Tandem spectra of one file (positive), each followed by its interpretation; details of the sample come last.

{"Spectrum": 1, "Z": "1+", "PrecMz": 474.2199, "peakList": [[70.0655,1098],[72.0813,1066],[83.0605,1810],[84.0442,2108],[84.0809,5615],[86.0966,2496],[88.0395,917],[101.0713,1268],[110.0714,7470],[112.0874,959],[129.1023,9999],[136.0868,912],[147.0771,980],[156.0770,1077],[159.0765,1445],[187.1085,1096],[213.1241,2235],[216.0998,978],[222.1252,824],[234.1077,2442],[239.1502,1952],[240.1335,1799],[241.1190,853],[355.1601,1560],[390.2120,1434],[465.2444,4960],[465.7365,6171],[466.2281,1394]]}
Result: Ion formula probably C19H32N5O9+. Another ion of the same compound would help confirm this. RT = 256 s Energy setting: 32.
Fragment ions: 70.0655 C4H8N+; 72.0813 C4H10N+; 83.0605 C4H7N2+; 84.0442 C4H6NO+; 84.0809 C5H10N+; 86.0966 C5H12N+; 88.0395 C3H6NO2+; 101.0713 C4H9N2O+; 110.0714 C5H8N3+; 112.0874 C5H10N3+; 129.1023 C6H13N2O+; 136.0868 C7H10N3+; 147.0771 C5H11N2O3+; 156.0770 C6H10N3O2+; 159.0765 C6H11N2O3+; 187.1085 C8H15N2O3+; 213.1241 C10H17N2O3+; 234.1077 C8H16N3O5+; 239.1502 C11H19N4O2+; 240.1335 C11H18N3O3+; 241.1190 C11H17N2O4+

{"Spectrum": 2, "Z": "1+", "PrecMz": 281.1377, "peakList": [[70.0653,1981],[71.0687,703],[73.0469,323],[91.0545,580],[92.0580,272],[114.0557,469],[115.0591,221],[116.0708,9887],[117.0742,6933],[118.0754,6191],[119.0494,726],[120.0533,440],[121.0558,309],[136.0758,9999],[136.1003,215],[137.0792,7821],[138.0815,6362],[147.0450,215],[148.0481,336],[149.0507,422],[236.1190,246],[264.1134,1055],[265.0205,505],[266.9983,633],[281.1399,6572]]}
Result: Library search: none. No confident formula. Low-mass fragments fit 136.0758 C8H10NO+, 116.0708 C5H10NO2+, 91.0545 C7H7+, 70.0653 C4H8N+. The spectrum may be mixed. RT = 251 s Energy setting: 32.

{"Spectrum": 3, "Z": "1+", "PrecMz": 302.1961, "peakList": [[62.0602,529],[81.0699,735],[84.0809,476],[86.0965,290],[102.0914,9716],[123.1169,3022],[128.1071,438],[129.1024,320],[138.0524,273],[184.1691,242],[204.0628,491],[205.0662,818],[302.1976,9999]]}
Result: [M+H]+ of C15H27NO5; best candidate, uncertain: CC1(C)CC(OC(=O)CCC(=O)O)CC(C)(C)N1CCO. RT = 251 s Energy setting: 32.
Fragment ions: 62.0602 C2H8NO+; 81.0699 C6H9+; 84.0809 C5H10N+; 102.0914 C5H12NO+; 123.1169 C9H15+; 128.1071 C7H14NO+; 302.1976 C15H28NO5+ (precursor)
Chance of each structure for C15H27NO5 [M+H]+: CC1(C)CC(OC(=O)CCC(=O)O)CC(C)(C)N1CCO: 53%; CC1(C)CC(O)CC(C)(C)N1CCOC(=O)CCC(=O)O: 7%; CCON1C(C)(C)CC(OC(=O)CCC(=O)O)CC1(C)C: 3%; none of these: 37%

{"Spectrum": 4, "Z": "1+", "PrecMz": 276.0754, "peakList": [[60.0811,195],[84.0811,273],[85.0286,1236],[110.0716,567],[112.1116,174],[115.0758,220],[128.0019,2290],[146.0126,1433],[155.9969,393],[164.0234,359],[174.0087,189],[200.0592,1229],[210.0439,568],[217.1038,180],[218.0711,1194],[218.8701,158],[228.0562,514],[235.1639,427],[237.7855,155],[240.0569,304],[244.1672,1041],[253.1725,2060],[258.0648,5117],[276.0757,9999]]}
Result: Likely metal adduct ion. A better scan would help confirm this. RT = 252 s Energy setting: 32.

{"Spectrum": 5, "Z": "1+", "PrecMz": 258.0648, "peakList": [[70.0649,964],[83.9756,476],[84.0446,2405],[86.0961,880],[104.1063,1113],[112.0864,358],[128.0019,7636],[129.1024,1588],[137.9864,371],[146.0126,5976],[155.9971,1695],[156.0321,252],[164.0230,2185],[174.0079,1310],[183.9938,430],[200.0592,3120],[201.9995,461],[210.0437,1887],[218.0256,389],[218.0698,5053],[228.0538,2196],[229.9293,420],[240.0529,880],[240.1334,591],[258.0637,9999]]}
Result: Likely calcium adduct ion: CaC9H16NO5+. The spectrum may be mixed. RT = 252 s Energy setting: 32.

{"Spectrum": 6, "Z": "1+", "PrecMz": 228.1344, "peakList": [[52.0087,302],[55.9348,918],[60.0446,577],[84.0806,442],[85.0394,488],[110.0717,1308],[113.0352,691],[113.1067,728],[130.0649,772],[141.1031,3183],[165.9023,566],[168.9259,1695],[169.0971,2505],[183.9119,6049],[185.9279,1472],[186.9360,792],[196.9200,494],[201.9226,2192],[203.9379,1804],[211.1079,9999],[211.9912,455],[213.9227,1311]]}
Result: Ion formula probably C10H18N3O3+. The call may need more than this one scan. RT = 257 s Energy setting: 32.
Fragment ions: 60.0446 C2H6NO+; 84.0806 C5H10N+; 85.0394 C3H5N2O+; 110.0717 C5H8N3+; 113.0352 C4H5N2O2+; 113.1067 C6H13N2+; 130.0649 C9H8N+; 141.1031 C7H13N2O+; 169.0971 C8H13N2O2+; 211.1079 C10H15N2O3+
Chance of each structure for C10H17N3O3 [M+H]+: CC(C)CC1NC(=O)C(CC(N)=O)NC1=O: 8%; Cordycedipeptide A, CCC(C)C1NC(=O)C(CC(N)=O)NC1=O: 6%; none of these: 86%

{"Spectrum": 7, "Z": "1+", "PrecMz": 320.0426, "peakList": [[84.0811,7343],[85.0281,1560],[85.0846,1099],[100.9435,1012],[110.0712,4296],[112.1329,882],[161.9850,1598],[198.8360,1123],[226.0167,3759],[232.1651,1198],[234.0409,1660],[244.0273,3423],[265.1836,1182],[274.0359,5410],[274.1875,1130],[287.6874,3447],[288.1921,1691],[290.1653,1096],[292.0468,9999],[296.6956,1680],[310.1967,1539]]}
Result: Likely iron adduct ion: FeC11H17N2O4Na+. A better scan would help confirm this. RT = 253 s Energy setting: 32.

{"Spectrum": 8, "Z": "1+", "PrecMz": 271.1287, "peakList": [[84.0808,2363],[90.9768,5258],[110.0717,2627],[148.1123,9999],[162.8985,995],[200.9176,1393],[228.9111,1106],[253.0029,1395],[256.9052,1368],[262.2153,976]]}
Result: Ion formula probably C12H19N2O5+. Another ion of the same compound would help confirm this. RT = 258 s Energy setting: 32.

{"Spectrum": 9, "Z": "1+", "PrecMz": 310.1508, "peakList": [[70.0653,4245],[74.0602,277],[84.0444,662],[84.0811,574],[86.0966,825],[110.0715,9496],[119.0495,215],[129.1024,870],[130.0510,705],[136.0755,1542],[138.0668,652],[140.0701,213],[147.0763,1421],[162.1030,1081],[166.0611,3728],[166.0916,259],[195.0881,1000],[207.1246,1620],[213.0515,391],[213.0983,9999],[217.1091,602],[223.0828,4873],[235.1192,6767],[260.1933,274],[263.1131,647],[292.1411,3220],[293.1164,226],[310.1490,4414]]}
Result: Tentatively O=C(O)CNC(=O)C(Cc1cnc[nH]1)NC(=O)C1CCCN1 or a related isomer (C13H19N5O4, [M+H]+). Class: Polypeptides. The spectrum may be mixed. RT = 261 s Energy setting: 32.
Fragment ions: 70.0653 C4H8N+; 84.0444 C4H6NO+; 84.0811 C5H10N+; 86.0966 C5H12N+; 110.0715 C5H8N3+; 129.1024 C6H13N2O+; 130.0510 C5H8NO3+; 136.0755 C8H10NO+; 138.0668 C6H8N3O+; 147.0763 C5H11N2O3+; 162.1030 C9H12N3+; 166.0611 C7H8N3O2+; 195.0881 C8H11N4O2+; 207.1246 C10H15N4O+; 213.0983 C8H13N4O3+; 217.1091 C11H13N4O+; 223.0828 C9H11N4O3+; 235.1192 C11H15N4O2+; 263.1131 C12H15N4O3+; 292.1411 C13H18N5O3+; 310.1490 C13H20N5O4+ (precursor)
Chance of each structure for C13H19N5O4 [M+H]+: O=C(O)CNC(=O)C(Cc1cnc[nH]1)NC(=O)C1CCCN1: 66%; none of these: 34%

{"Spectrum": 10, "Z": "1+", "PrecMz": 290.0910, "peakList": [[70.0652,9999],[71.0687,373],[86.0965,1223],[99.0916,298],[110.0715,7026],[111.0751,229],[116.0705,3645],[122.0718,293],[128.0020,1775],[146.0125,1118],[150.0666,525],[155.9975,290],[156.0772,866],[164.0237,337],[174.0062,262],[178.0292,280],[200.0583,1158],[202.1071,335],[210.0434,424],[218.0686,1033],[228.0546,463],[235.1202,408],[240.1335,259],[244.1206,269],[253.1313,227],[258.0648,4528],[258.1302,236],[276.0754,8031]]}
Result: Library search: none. No confident formula. Losses from the precursor: CH4O to 258.0648. Low-mass fragments fit 156.0772 C6H10N3O2+, 116.0705 C5H10NO2+, 110.0715 C5H8N3+, 86.0965 C5H12N+, 70.0652 C4H8N+. The spectrum may be mixed. RT = 252 s Energy setting: 32.

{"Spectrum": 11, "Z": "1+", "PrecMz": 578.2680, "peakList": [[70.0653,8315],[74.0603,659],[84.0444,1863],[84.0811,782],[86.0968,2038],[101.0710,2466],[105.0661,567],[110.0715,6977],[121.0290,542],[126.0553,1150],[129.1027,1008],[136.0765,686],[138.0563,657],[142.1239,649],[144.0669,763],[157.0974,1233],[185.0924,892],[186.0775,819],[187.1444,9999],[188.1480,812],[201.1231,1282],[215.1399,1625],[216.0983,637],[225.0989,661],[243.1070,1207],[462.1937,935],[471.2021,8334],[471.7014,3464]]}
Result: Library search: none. No confident formula. Low-mass fragments fit 157.0974 C7H13N2O2+, 129.1027 C6H13N2O+, 126.0553 C6H8NO2+, 110.0715 C5H8N3+, 105.0661 C3H9N2O2+, 101.0710 C4H9N2O+, 86.0968 C5H12N+, 84.0811 C5H10N+, 84.0444 C4H6NO+, 74.0603 C3H8NO+, 70.0653 C4H8N+. RT = 263 s Energy setting: 32.

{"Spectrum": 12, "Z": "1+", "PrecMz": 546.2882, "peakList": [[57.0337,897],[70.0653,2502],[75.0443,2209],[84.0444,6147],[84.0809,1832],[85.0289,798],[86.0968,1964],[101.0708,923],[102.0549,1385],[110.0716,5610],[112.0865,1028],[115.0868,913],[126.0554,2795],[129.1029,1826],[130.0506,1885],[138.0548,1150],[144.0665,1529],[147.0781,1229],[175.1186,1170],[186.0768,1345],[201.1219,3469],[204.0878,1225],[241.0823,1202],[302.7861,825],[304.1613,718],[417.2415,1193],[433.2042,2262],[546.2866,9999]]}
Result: Ion C22H40N7O9+, likely [M+H]+ of C22H39N7O9; structure open. Class: Polypeptides. A better scan would help confirm this. RT = 255 s Energy setting: 32.
Fragment ions: 57.0337 C3H5O+; 70.0653 C4H8N+; 75.0443 C3H7O2+; 84.0444 C4H6NO+; 84.0809 C5H10N+; 85.0289 C4H5O2+; 86.0968 C5H12N+; 101.0708 C4H9N2O+; 102.0549 C4H8NO2+; 110.0716 C5H8N3+; 112.0865 C5H10N3+; 115.0868 C5H11N2O+; 126.0554 C6H8NO2+; 129.1029 C6H13N2O+; 130.0506 C5H8NO3+; 138.0548 C7H8NO2+; 144.0665 C6H10NO3+; 175.1186 C6H15N4O2+; 241.0823 C10H13N2O5+; 304.1613 C11H22N5O5+; 433.2042 C16H29N6O8+; 546.2866 C22H40N7O9+ (precursor)

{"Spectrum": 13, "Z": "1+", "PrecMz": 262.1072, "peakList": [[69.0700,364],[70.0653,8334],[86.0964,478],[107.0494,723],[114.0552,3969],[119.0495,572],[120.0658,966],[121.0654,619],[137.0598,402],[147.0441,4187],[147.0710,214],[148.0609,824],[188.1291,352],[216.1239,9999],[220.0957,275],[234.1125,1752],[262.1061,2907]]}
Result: Composition C14H16NO4+; not identified further. Class: Carboxylic acids and derivatives. RT = 250 s Energy setting: 32.
Fragment ions: 70.0653 C4H8N+; 107.0494 C7H7O+; 114.0552 C5H8NO2+; 119.0495 C8H7O+; 120.0658 C4H10NO3+; 121.0654 C8H9O+; 137.0598 C8H9O2+; 147.0441 C9H7O2+; 148.0609 C5H10NO4+; 234.1125 C13H16NO3+; 262.1061 C14H16NO4+ (precursor)

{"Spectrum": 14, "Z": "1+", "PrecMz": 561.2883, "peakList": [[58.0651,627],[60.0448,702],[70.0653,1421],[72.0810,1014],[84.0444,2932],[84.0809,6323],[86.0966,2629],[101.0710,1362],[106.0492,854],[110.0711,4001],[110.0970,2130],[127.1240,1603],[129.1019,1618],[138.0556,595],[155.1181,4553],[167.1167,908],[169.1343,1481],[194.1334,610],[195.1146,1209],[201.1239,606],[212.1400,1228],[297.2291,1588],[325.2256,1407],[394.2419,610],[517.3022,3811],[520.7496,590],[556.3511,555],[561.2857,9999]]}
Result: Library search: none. No confident formula. Low-mass fragments fit 169.1343 C9H17N2O+, 155.1181 C8H15N2O+, 138.0556 C7H8NO2+, 129.1019 C6H13N2O+, 110.0970 C7H12N+, 110.0711 C5H8N3+, 101.0710 C4H9N2O+, 86.0966 C5H12N+, 84.0809 C5H10N+, 84.0444 C4H6NO+, 72.0810 C4H10N+, 70.0653 C4H8N+, 60.0448 C2H6NO+, 58.0651 C3H8N+. RT = 259 s Energy setting: 32.

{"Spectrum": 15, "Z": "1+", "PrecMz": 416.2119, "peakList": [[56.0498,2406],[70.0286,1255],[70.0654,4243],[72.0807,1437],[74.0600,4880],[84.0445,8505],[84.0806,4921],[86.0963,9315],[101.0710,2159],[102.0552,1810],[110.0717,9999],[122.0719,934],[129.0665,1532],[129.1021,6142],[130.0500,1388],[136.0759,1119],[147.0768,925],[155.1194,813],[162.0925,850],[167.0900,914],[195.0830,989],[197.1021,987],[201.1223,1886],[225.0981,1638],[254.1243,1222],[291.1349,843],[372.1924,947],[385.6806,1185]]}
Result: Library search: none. No confident formula. Low-mass fragments fit 147.0768 C5H11N2O3+, 136.0759 C8H10NO+, 130.0500 C5H8NO3+, 129.1021 C6H13N2O+, 129.0665 C5H9N2O2+, 110.0717 C5H8N3+, 102.0552 C4H8NO2+, 101.0710 C4H9N2O+, 86.0963 C5H12N+, 84.0806 C5H10N+, 84.0445 C4H6NO+, 74.0600 C3H8NO+, 72.0807 C4H10N+, 70.0654 C4H8N+, 70.0286 C3H4NO+, 56.0498 C3H6N+. The spectrum may be mixed. RT = 264 s Energy setting: 32.

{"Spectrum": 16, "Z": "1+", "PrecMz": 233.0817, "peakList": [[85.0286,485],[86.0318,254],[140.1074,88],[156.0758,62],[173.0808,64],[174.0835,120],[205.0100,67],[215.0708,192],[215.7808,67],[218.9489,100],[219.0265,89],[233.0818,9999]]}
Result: Ion formula probably C8H16NaO6+. The selected precursor is its M+2 isotope peak. RT = 259 s Energy setting: 32.

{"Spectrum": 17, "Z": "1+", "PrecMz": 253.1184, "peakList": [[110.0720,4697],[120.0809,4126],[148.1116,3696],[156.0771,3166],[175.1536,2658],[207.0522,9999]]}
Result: Tentatively Ser-phe, NC(CO)C(=O)NC(Cc1ccccc1)C(=O)O or a related isomer (C12H16N2O4, [M+H]+). Class: Carboxylic acids and derivatives. A better scan would help confirm this. RT = 260 s Energy setting: 32.
Fragment ions: 120.0809 C8H10N+; 148.1116 C10H14N+; 207.0522 C10H9NO4+•
Chance of each structure for C12H16N2O4 [M+H]+: Ser-phe, NC(CO)C(=O)NC(Cc1ccccc1)C(=O)O: 55%; none of these: 45%

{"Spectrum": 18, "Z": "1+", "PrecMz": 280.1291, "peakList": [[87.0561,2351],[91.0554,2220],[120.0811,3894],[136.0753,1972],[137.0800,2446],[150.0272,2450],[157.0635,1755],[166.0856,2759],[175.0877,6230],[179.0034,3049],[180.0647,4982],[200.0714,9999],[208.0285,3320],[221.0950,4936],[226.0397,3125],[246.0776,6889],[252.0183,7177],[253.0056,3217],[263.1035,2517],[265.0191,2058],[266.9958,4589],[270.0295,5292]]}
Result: Composition C13H18N3O4+; not identified further. A better scan would help confirm this. Much of the strong signal is not assigned to this ion. RT = 259 s Energy setting: 32.

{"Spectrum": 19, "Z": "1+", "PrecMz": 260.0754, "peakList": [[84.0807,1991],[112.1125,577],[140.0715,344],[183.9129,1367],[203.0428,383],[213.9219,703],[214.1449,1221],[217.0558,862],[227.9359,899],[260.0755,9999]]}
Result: Composition C9H11N5NaO3+; not identified further. Another ion of the same compound would help confirm this. RT = 259 s Energy setting: 32.

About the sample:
Instrument: Thermo Q Exactive HF-X Orbitrap
This injection: run type: pooled QC; chromatography: Reversed phase; Acquity UPLC HSS T3 C18 (100 x 2.1mm, 1.8um); material: Seminal plasma
Project: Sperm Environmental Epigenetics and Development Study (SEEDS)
